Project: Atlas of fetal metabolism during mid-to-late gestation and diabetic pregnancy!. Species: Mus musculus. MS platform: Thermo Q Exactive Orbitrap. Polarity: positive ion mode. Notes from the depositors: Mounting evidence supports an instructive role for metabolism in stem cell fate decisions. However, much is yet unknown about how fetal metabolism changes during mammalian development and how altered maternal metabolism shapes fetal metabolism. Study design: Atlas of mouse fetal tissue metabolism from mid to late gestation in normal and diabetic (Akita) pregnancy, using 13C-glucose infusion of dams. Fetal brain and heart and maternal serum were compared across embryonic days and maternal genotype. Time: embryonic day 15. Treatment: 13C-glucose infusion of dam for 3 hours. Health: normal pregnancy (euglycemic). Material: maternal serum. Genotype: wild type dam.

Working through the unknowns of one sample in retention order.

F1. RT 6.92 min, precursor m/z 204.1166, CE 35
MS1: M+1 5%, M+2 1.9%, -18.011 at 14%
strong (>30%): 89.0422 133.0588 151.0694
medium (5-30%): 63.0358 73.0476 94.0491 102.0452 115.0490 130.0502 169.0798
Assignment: Precursor loses H2O + NH3 to 169.0798.

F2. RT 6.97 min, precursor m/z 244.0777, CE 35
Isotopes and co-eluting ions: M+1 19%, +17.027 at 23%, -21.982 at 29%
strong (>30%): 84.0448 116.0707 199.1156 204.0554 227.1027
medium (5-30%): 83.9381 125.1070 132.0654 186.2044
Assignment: Best ion formula, uncertain: C8H15NNaO6+. This ion alone may not settle the call. Much of the strong signal is not assigned to this ion.

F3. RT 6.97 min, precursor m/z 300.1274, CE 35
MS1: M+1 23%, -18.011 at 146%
strong (>30%): 74.0605 [C3H8NO+] 102.0551 [C4H8NO2+] 120.0655 [C4H10NO3+]
weak (<5%): 132.0654
Assignment: Best ion formula, uncertain: C10H22NO9+. This ion alone may not settle the call. Estimated probability 0.89.
